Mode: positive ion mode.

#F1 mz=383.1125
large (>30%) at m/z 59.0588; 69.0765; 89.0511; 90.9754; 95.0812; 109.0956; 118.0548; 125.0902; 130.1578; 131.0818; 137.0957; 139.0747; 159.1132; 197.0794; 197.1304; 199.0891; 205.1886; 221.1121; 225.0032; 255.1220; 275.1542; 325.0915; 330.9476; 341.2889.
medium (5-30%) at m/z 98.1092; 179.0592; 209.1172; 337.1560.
Tentative composition C21H19O7+. This scan alone may not settle the call. Much of the strong signal is not assigned to this ion. Observed at 718 s.

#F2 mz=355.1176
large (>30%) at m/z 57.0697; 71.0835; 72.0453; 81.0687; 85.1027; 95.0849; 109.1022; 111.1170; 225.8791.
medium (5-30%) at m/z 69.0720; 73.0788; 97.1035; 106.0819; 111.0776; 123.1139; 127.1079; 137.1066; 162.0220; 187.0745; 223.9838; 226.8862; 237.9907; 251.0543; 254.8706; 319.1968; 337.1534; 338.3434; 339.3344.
Tentative composition C20H19O6+. Much of the strong signal is not assigned to this ion. Observed at 723 s.

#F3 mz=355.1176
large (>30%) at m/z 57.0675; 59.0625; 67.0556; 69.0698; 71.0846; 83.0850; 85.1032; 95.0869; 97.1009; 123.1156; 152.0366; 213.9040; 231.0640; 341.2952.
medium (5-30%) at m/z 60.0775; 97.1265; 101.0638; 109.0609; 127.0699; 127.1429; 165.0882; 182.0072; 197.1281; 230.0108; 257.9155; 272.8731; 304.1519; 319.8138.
Tentative composition C20H19O6+. Much of the strong signal is not assigned to this ion. Observed at 720 s.

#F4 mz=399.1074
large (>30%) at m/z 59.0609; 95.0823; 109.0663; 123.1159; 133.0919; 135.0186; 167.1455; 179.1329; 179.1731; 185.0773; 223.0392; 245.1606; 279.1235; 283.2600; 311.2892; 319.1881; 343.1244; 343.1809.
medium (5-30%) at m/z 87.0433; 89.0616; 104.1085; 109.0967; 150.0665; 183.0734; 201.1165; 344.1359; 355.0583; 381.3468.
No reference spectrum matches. No confident formula. By mass alone: 123.1159 C9H15+, 87.0433 C4H7O2+, 59.0609 C2H7N2+. Observed at 726 s.

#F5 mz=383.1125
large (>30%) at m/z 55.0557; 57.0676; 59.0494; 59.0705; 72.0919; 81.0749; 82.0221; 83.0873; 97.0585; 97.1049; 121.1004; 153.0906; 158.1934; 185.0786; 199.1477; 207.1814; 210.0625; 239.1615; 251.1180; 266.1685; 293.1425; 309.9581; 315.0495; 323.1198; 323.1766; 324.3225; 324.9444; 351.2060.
Tentative composition C21H19O7+. Much of the strong signal is not assigned to this ion. Observed at 721 s.

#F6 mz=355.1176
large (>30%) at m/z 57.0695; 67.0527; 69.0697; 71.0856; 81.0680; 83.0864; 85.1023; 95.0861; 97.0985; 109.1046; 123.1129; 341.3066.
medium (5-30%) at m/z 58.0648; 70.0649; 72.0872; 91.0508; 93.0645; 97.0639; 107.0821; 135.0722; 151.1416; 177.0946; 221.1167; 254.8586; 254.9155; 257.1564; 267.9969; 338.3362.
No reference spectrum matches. No confident formula. By mass alone: 95.0861 C7H11+, 71.0856 C5H11+, 70.0649 C4H8N+, 69.0697 C5H9+, 58.0648 C3H8N+, 57.0695 C4H9+. Observed at 730 s.

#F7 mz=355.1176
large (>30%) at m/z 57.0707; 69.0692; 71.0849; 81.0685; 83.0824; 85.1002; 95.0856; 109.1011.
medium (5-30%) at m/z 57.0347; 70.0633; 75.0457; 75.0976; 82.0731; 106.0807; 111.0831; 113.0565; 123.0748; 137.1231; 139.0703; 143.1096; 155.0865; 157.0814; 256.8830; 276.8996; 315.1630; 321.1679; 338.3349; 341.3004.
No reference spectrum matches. No confident formula. By mass alone: 109.1011 C8H13+, 95.0856 C7H11+, 85.1002 C6H13+, 71.0849 C5H11+, 69.0692 C5H9+, 57.0707 C4H9+. Observed at 727 s.

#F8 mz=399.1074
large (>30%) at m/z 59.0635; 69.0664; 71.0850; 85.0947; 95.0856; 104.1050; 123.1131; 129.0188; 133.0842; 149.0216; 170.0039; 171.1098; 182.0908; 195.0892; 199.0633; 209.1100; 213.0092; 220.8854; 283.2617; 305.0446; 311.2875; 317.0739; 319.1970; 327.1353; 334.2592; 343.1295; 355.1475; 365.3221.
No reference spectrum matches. No confident formula. By mass alone: 129.0188 C5H5O4+, 95.0856 C7H11+, 71.0850 C5H11+. Observed at 719 s.

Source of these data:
Sample origin: Homo sapiens
Instrument: 6520 Quadrupole Time-of-Flight LC/MS
Study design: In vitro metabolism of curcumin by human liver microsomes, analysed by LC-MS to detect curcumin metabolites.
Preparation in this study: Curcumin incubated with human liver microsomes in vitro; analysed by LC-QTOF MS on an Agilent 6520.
Run details: material: human liver microsomes; treatment: curcumin; setting: in vitro incubation
Project: curcumin metabolite by human liver microsomes in vitro
